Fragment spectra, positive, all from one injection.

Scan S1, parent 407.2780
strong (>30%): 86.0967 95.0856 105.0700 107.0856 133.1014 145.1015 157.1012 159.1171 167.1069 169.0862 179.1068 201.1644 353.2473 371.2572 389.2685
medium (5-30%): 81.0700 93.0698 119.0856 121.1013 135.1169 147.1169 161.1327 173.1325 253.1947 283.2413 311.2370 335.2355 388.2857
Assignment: Precursor loses H2O to 389.2685, 2 H2O to 371.2572, 3 H2O to 353.2473. Low-mass fragments fit 173.1325 C13H17+, 161.1327 C12H17+, 159.1171 C12H15+, 157.1012 C12H13+, 147.1169 C11H15+, 145.1015 C11H13+, 135.1169 C10H15+, 133.1014 C10H13+, 121.1013 C9H13+, 119.0856 C9H11+, 107.0856 C8H11+, 105.0700 C8H9+, 95.0856 C7H11+, 93.0698 C7H9+, 86.0967 C5H12N+, 81.0700 C6H9+. No formula scored well. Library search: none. Retention time: 230 s.

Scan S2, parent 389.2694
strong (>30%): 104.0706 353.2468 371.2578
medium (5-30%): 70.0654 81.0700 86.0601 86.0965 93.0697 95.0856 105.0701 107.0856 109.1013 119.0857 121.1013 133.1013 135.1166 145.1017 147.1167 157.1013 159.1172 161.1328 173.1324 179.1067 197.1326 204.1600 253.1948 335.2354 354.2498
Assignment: Precursor loses H2O to 371.2578. Low-mass fragments fit 173.1324 C13H17+, 161.1328 C12H17+, 159.1172 C12H15+, 157.1013 C12H13+, 147.1167 C11H15+, 145.1017 C11H13+, 135.1166 C10H15+, 133.1013 C10H13+, 121.1013 C9H13+, 119.0857 C9H11+, 109.1013 C8H13+, 107.0856 C8H11+, 105.0701 C8H9+, 104.0706 C4H10NO2+, 95.0856 C7H11+, 93.0697 C7H9+, 86.0965 C5H12N+, 86.0601 C4H8NO+, 81.0700 C6H9+, 70.0654 C4H8N+. No formula scored well. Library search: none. Retention time: 231 s.

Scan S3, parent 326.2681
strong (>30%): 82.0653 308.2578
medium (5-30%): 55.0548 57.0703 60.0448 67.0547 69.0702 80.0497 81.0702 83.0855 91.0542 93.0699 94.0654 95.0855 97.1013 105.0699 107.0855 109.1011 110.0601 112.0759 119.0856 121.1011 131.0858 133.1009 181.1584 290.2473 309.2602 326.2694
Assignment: Tentatively the lipid SPB 19:3;O3 (C19H35NO3, [M+H]+). Retention time: 232 s.
Peak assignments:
- 55.0548: C4H7+
- 57.0703: C4H9+
- 60.0448: C2H6NO+
- 67.0547: C5H7+
- 69.0702: C5H9+
- 80.0497: C5H6N+
- 81.0702: C6H9+
- 82.0653: C5H8N+
- 83.0855: C6H11+
- 91.0542: C7H7+
- 93.0699: C7H9+
- 94.0654: C6H8N+
- 95.0855: C7H11+
- 97.1013: C7H13+
- 105.0699: C8H9+
- 107.0855: C8H11+
- 109.1011: C8H13+
- 110.0601: C6H8NO+
- 112.0759: C6H10NO+
- 119.0856: C9H11+
- 121.1011: C9H13+
- 131.0858: C10H11+
- 133.1009: C10H13+
- 181.1584: C12H21O+
- 290.2473: C19H32NO+
- 308.2578: C19H34NO2+
- 326.2694: C19H36NO3+ (precursor)

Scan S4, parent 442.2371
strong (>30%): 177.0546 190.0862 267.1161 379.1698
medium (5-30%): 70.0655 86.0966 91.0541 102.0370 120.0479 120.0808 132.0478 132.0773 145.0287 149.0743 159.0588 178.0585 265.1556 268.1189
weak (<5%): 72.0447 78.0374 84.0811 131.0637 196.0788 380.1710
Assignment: Low-mass fragments fit 120.0808 C8H10N+, 91.0541 C7H7+, 86.0966 C5H12N+, 70.0655 C4H8N+. Ranked ion formulas (unconfirmed): C21H36N3O5S+ (score 0.30, explains 100%). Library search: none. Retention time: 232 s.

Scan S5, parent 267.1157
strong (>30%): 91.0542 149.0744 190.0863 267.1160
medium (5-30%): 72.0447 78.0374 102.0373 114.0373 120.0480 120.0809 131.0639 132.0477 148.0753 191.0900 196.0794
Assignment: Tentatively 3-[(2-phenylacetyl)amino]-N-(2-sulfanylethyl)propanamide, O=C(CCNC(=O)Cc1ccccc1)NCCS (C13H18N2O2S, [M+H]+). Retention time: 232 s.
Possible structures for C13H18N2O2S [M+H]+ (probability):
- 0.65 3-[(2-phenylacetyl)amino]-N-(2-sulfanylethyl)propanamide, O=C(CCNC(=O)Cc1ccccc1)NCCS
- 0.35 other
Peak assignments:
- 72.0447: C3H6NO+
- 78.0374: C2H8NS+
- 91.0542: C7H7+
- 102.0373: C4H8NS+
- 114.0373: C5H8NS+
- 120.0480: C4H10NOS+
- 120.0809: C8H10N+
- 131.0639: C5H11N2S+
- 132.0477: C5H10NOS+
- 148.0753: C9H10NO+
- 149.0744: C5H13N2OS+
- 190.0863: C11H12NO2+
- 196.0794: C10H14NOS+
- 267.1160: C13H19N2O2S+ (precursor)

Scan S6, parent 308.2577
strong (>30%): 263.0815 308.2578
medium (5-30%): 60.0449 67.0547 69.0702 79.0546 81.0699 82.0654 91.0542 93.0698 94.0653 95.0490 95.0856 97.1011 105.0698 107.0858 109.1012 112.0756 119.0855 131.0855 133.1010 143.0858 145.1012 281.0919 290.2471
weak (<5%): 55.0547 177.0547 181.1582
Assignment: Ion formula C19H34NO2+; adduct and structure open. This scan alone may not settle the call. Retention time: 233 s.
Peak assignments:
- 55.0547: C4H7+
- 67.0547: C5H7+
- 69.0702: C5H9+
- 79.0546: C6H7+
- 81.0699: C6H9+
- 91.0542: C7H7+
- 93.0698: C7H9+
- 95.0490: C6H7O+
- 95.0856: C7H11+
- 97.1011: C7H13+
- 105.0698: C8H9+
- 107.0858: C8H11+
- 109.1012: C8H13+
- 119.0855: C9H11+
- 131.0855: C10H11+
- 133.1010: C10H13+
- 143.0858: C11H11+
- 145.1012: C11H13+
- 181.1582: C12H21O+
- 290.2471: C19H32NO+
- 308.2578: C19H34NO2+ (precursor)

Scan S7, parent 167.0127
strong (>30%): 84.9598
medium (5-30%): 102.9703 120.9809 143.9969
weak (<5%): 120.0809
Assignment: Reads as inorganic or metal-containing ion. Retention time: 233 s.

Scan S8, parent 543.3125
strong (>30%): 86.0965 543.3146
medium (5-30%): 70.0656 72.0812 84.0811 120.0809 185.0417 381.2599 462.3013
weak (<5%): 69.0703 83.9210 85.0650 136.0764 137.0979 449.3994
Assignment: Precursor loses C6H10O5 to 381.2599. Low-mass fragments fit 136.0764 C8H10NO+, 120.0809 C8H10N+, 86.0965 C5H12N+, 85.0650 C5H9O+, 84.0811 C5H10N+, 72.0812 C4H10N+, 70.0656 C4H8N+, 69.0703 C5H9+. No formula scored well. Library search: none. Retention time: 233 s.

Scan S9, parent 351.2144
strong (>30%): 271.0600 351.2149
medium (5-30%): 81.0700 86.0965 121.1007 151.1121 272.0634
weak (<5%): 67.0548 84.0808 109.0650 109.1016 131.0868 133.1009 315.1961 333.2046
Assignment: Tentative composition C20H31O5+. This scan alone may not settle the call. Some main peaks are unassigned, so the spectrum may be mixed. Retention time: 234 s.

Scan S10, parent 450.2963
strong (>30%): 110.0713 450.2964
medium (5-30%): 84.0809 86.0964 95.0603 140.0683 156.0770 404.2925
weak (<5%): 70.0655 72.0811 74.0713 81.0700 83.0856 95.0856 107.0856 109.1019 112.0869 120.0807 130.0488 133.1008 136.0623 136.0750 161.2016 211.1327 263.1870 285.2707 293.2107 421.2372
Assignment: Tentative composition C24H40N3O5+. Retention time: 234 s.
Peak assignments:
- 70.0655: C4H8N+
- 72.0811: C4H10N+
- 81.0700: C6H9+
- 84.0809: C5H10N+
- 86.0964: C5H12N+
- 95.0603: C5H7N2+
- 95.0856: C7H11+
- 107.0856: C8H11+
- 110.0713: C5H8N3+
- 112.0869: C5H10N3+
- 120.0807: C8H10N+
- 156.0770: C6H10N3O2+
- 211.1327: C12H19O3+
- 293.2107: C18H29O3+
- 404.2925: C23H38N3O3+
- 450.2964: C24H40N3O5+ (precursor)

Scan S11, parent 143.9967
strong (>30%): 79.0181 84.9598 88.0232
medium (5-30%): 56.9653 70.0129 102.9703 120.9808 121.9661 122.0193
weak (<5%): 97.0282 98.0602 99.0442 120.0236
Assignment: Reads as inorganic or metal-containing ion. This scan alone may not settle the call. Retention time: 235 s.

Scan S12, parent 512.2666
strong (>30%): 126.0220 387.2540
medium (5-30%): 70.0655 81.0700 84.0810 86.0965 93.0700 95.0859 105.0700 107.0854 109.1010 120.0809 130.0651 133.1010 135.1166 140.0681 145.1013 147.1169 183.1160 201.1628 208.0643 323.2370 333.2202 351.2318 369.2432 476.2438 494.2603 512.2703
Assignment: Ion C26H42NO7S+, likely [M+H]+ of C26H41NO7S; structure open. Class: Steroids and steroid derivatives. Retention time: 236 s.
Peak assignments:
- 70.0655: C4H8N+
- 81.0700: C6H9+
- 84.0810: C5H10N+
- 86.0965: C5H12N+
- 93.0700: C7H9+
- 95.0859: C7H11+
- 105.0700: C8H9+
- 107.0854: C8H11+
- 109.1010: C8H13+
- 120.0809: C8H10N+
- 126.0220: C2H8NO3S+
- 130.0651: C9H8N+
- 133.1010: C10H13+
- 135.1166: C10H15+
- 145.1013: C11H13+
- 147.1169: C11H15+
- 183.1160: C14H15+
- 208.0643: C7H14NO4S+
- 323.2370: C23H31O+
- 333.2202: C24H29O+
- 351.2318: C24H31O2+
- 369.2432: C24H33O3+
- 387.2540: C24H35O4+
- 494.2603: C26H40NO6S+
- 512.2703: C26H42NO7S+ (precursor)

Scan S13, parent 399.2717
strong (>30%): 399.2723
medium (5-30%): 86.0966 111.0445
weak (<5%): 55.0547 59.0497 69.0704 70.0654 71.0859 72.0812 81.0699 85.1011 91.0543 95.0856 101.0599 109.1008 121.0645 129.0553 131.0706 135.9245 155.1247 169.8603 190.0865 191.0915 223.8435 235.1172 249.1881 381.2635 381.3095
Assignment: Low-mass fragments fit 131.0706 C6H11O3+, 129.0553 C6H9O3+, 111.0445 C6H7O2+, 109.1008 C8H13+, 101.0599 C5H9O2+, 95.0856 C7H11+, 91.0543 C7H7+, 86.0966 C5H12N+, 85.1011 C6H13+, 81.0699 C6H9+, 72.0812 C4H10N+, 71.0859 C5H11+, 70.0654 C4H8N+, 69.0704 C5H9+, 59.0497 C3H7O+, 55.0547 C4H7+. No formula scored well. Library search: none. Retention time: 237 s.

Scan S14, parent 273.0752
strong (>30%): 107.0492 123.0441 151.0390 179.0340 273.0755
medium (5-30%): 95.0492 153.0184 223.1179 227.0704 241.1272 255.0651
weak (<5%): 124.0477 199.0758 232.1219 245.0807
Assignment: Tentatively BIDD:ER0071, O=C1c2c(O)cc(O)cc2OCC1c1ccc(O)cc1 (C15H12O5, [M+H]+). Class: Isoflavonoids. Retention time: 237 s.
Possible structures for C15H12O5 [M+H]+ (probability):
- 0.53 BIDD:ER0071, O=C1c2c(O)cc(O)cc2OCC1c1ccc(O)cc1
- 0.18 6-Hydroxydihydrodaidzein, O=C1c2cc(O)c(O)cc2OCC1c1ccc(O)cc1
- 0.05 8-Hydroxydihydrodaidzein, O=C1c2ccc(O)c(O)c2OCC1c1ccc(O)cc1
- 0.04 7,8-dihydroxy-3-(4-hydroxyphenyl)-3,4-dihydrochromen-2-one, O=C1Oc2c(ccc(O)c2O)CC1c1ccc(O)cc1
- 0.20 other
Peak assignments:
- 95.0492: C6H7O+
- 107.0492: C7H7O+
- 123.0441: C7H7O2+
- 151.0390: C8H7O3+
- 153.0184: C7H5O4+
- 179.0340: C9H7O4+
- 227.0704: C14H11O3+
- 255.0651: C15H11O4+
- 273.0755: C15H13O5+ (precursor)

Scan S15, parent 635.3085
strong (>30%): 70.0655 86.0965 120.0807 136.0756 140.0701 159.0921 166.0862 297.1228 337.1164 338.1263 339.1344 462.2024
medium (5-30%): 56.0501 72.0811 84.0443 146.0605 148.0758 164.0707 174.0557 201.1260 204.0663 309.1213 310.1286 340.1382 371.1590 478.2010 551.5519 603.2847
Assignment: Ion C34H43N4O8+, likely [M+H]+ of C34H42N4O8; structure open. Class: Tetrapyrroles and derivatives. Retention time: 237 s.
Possible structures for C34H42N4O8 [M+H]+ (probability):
- 0.12 CCC1=C(C)C(Cc2[nH]c(C3c4[nH]c(CC5NC(=O)C(C)=C5CCO)c(C)c4C(=O)C3C(=O)OC)c(CCC(=O)O)c2C)NC1=O (in silico)
- 0.88 other
Peak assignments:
- 56.0501: C3H6N+
- 70.0655: C4H8N+
- 72.0811: C4H10N+
- 84.0443: C4H6NO+
- 86.0965: C5H12N+
- 120.0807: C8H10N+
- 136.0756: C8H10NO+
- 140.0701: C7H10NO2+
- 146.0605: C9H8NO+
- 148.0758: C9H10NO+
- 159.0921: C10H11N2+
- 164.0707: C9H10NO2+
- 166.0862: C9H12NO2+
- 174.0557: C10H8NO2+
- 204.0663: C11H10NO3+
- 297.1228: C17H17N2O3+
- 310.1286: C15H20NO6+
- 338.1263: C19H18N2O4+•
- 339.1344: C19H19N2O4+
- 371.1590: C20H23N2O5+
- 462.2024: C26H28N3O5+
- 478.2010: C31H28NO4+
- 603.2847: C33H39N4O7+

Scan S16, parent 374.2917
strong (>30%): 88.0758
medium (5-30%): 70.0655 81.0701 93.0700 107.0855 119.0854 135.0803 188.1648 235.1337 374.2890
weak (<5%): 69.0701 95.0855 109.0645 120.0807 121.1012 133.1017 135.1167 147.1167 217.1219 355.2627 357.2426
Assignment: Ion C20H40NO5+, likely [M+H]+ of C20H39NO5; structure open. This scan alone may not settle the call. Retention time: 238 s.
Peak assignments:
- 70.0655: C4H8N+
- 81.0701: C6H9+
- 88.0758: C4H10NO+
- 93.0700: C7H9+
- 107.0855: C8H11+
- 109.0645: C7H9O+
- 119.0854: C9H11+
- 135.0803: C9H11O+
- 188.1648: C10H22NO2+
- 374.2890: C20H40NO5+ (precursor)

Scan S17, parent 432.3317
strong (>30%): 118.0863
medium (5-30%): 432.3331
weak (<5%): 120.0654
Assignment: Tentative composition C23H46NO6+. Retention time: 239 s.
Peak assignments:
- 118.0863: C5H12NO2+
- 432.3331: C23H46NO6+ (precursor)

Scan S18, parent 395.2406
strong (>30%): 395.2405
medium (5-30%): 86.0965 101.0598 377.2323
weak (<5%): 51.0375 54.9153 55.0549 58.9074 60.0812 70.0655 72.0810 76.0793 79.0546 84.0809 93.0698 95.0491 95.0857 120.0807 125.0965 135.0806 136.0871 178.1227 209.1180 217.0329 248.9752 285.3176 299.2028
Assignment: Low-mass fragments fit 135.0806 C9H11O+, 125.0965 C8H13O+, 120.0807 C8H10N+, 101.0598 C5H9O2+, 95.0857 C7H11+, 93.0698 C7H9+, 86.0965 C5H12N+, 84.0809 C5H10N+, 79.0546 C6H7+, 72.0810 C4H10N+, 70.0655 C4H8N+, 60.0812 C3H10N+, 55.0549 C4H7+. No formula scored well. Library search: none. Retention time: 240 s.

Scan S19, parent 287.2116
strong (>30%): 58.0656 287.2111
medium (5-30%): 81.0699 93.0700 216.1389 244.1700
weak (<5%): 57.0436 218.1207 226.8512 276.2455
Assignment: Ranked ion formulas (unconfirmed): C18H27N2O+ (score 0.88, explains 73%). The first would be C18H26N2O as [M+H]+. Under C18H27N2O+: assigned ions: 244.1700 C16H22NO+, 216.1389 C14H18NO+, 93.0700 C7H9+, 81.0699 C6H9+, 58.0656 C3H8N+. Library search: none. Retention time: 244 s.
